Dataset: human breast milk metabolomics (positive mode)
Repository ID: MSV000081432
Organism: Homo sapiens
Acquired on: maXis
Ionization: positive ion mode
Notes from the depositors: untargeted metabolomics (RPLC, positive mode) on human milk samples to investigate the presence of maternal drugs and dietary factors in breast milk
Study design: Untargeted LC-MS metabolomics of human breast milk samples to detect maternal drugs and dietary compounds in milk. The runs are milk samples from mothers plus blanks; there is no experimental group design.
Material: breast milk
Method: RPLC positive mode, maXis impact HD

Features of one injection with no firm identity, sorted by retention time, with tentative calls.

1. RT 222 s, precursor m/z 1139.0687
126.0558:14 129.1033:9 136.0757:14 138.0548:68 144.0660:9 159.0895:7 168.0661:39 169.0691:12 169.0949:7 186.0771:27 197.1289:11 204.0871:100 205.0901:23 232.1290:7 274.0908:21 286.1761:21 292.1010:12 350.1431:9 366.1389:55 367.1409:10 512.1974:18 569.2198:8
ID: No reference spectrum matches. No formula scored well. Small ions: 144.0660 C6H10NO3+.

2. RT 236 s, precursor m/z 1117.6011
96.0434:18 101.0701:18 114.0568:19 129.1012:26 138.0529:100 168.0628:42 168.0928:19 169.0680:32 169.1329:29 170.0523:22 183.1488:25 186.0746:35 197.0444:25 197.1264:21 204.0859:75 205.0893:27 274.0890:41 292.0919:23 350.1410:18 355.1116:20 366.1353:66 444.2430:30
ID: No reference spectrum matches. No formula scored well. Small ions: 114.0568 C5H8NO2+, 101.0701 C4H9N2O+.

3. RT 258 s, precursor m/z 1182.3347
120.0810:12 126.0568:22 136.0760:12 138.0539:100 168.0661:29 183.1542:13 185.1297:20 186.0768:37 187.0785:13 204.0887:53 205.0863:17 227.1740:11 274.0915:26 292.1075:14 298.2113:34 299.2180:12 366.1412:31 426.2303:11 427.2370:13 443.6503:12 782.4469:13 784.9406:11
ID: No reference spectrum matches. No formula scored well. Small ions: 126.0568 C6H8NO2+.

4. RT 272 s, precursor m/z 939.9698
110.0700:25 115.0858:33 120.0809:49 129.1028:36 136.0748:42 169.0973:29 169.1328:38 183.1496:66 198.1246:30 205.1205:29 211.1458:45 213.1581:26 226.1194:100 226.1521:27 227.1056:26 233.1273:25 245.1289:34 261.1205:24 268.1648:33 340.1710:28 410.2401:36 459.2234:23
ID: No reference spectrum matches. No formula scored well. Small ions: 115.0858 C5H11N2O+.

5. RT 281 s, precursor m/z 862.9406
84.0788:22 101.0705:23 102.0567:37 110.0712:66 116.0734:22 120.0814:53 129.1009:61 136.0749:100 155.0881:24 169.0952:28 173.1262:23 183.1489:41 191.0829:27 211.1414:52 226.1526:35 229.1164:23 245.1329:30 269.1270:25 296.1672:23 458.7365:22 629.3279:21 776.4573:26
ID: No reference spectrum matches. No formula scored well. Small ions: 120.0814 C8H10N+, 102.0567 C4H8NO2+, 101.0705 C4H9N2O+. Possible markers: 120.0814 (phenylalanine immonium).

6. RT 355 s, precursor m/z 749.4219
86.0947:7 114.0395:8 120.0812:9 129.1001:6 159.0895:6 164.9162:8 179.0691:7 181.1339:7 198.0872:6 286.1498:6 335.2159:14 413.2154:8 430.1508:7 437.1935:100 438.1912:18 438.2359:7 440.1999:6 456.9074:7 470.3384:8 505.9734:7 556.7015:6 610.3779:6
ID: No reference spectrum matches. No formula scored well. Small ions: 120.0812 C8H10N+.

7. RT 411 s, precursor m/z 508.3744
81.0684:7 86.0947:6 87.0435:8[C4H7O2+] 87.1010:6 98.9871:6 101.9621:6 104.1073:46[C5H14NO+] 124.9989:10[C2H6O4P+] 181.0354:6 184.0727:100[C5H15NO4P+] 185.0805:9 188.9892:8 204.0522:9 233.1895:28[C16H25O+] 240.1138:6 314.1903:6 315.1882:6 418.8064:7 434.2710:7 447.2263:7 506.3574:11 508.3767:24[C26H55NO6P+ (precursor)]
ID: Tentative composition C26H55NO6P+. Likely class: Glycerophospholipids.

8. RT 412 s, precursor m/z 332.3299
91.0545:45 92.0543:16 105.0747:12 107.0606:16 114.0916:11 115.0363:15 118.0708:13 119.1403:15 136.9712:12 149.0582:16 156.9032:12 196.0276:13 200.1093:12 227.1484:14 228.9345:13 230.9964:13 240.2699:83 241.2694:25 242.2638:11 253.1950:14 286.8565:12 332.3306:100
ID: [M]+ of C23H42N; a weak lead is Benzyl-dimethyl-tetradecylammonium, CCCCCCCCCCCCCC[N+](C)(C)Cc1ccccc1 or something close to it. Some main peaks are unassigned, so the spectrum may be mixed.

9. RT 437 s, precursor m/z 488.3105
95.1041:8 120.9622:15 128.0022:10 146.0014:9[C4H5NO3P+] 155.0437:12 158.0781:8[C5H13NNaO3+] 176.9906:28 205.0065:8 208.9157:9 212.8474:8 220.0356:8 305.1842:10[C13H31NaO4P+] 340.1488:10 360.8154:9 377.8065:9 405.7096:10 410.7421:8 443.2943:10[C22H45NaO5P+ loss of CH3NO] 445.2676:100[C21H43NaO6P+ loss of C2H5N] 446.2711:19 465.1578:8 488.3108:9[C23H48NNaO6P+ (precursor)]
ID: Tentatively the lipid LPE O-18:1 (C23H48NO6P, [M+Na]+).

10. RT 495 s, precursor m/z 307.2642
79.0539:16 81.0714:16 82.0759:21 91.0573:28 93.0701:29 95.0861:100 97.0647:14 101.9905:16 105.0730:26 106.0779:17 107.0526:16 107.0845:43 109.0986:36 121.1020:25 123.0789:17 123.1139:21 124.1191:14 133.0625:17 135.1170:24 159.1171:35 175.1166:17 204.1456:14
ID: The ion is C20H35O2+. Some main peaks are unassigned, so the spectrum may be mixed.

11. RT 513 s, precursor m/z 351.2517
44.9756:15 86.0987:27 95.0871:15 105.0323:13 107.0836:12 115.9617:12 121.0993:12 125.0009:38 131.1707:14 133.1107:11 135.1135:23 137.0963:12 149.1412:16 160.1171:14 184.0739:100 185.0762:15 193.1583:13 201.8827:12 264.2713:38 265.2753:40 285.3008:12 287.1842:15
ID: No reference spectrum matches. No formula scored well. Small ions: 149.1412 C5H17N4O+, 95.0871 C7H11+.

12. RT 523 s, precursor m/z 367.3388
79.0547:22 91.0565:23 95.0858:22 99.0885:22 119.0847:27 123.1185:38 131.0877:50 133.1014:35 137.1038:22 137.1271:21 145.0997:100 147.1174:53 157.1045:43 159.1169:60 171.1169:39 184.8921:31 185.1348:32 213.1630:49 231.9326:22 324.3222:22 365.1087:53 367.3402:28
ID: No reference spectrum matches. No formula scored well. Small ions: 147.1174 C11H15+, 123.1185 C9H15+, 79.0547 C6H7+.

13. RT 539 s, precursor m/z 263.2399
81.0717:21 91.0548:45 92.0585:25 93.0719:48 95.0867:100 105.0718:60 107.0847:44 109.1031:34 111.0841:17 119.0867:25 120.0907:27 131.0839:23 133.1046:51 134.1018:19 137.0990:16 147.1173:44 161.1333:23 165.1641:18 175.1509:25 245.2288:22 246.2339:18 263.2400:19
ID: The ion is C18H31O+. This scan alone may not settle the call. Some main peaks are unassigned, so the spectrum may be mixed.

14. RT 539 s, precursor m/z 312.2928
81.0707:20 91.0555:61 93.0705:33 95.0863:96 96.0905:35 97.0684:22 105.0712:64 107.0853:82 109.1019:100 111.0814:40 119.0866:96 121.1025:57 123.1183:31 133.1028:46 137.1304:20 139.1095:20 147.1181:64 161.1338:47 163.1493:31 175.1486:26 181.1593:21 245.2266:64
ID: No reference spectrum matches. Formula candidates: C19H38NO2+ (score 0.35, explains 89%). Small ions: 123.1183 C9H15+, 109.1019 C8H13+, 95.0863 C7H11+, 93.0705 C7H9+, 81.0707 C6H9+.

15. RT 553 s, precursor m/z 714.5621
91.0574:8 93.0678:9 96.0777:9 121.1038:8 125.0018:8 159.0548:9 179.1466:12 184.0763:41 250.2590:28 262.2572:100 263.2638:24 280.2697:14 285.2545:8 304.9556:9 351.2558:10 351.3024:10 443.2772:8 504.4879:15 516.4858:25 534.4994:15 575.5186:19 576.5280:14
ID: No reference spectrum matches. No formula scored well. Neutral losses: C6H12O6 to 534.4994.

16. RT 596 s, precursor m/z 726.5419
81.0721:17 110.1077:15 120.9656:17 135.1179:13[C10H15+] 157.1261:13 161.1397:17 184.0718:25[C5H15NO4P+] 263.2303:20 280.2567:15 337.2731:100[C21H37O3+] 338.2767:39 339.2784:17 361.3034:13 365.1115:17 366.1066:23 390.2723:26 390.3195:14 585.5284:14[C39H69O3+] 586.5228:24[C38H68NO3+] 671.0079:13 723.5084:17 724.5674:29
ID: Tentative composition C41H77NO7P+. Likely class: Glycerophospholipids.

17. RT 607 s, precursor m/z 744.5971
93.0684:7 109.1055:6 121.1029:6[C9H13+] 135.0743:6 236.2326:11 247.0687:6 252.2707:25[C17H34N+] 264.2695:100[C18H34N+] 265.2707:23 282.2794:25[C18H36NO+] 283.2829:9 300.2878:9[C18H38NO2+] 534.5266:15[C35H68NO2+] 546.5261:42[C36H68NO2+] 547.5313:14 548.5372:8[C36H70NO2+] 562.6481:6 564.5317:15[C36H70NO3+] 565.5428:10 577.4223:7 726.5798:9 727.5945:9
ID: Tentatively the lipid HexCer 36:1;O3 (C42H81NO9, [M+H]+).

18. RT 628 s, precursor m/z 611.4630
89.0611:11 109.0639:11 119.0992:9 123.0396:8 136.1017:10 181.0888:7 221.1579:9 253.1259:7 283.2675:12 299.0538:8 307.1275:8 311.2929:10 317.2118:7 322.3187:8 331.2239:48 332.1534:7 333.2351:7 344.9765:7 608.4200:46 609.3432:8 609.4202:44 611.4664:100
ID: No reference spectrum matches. No formula scored well. Small ions: 89.0611 C4H9O2+. Possible markers: 89.0611 (polyethylene glycol unit).
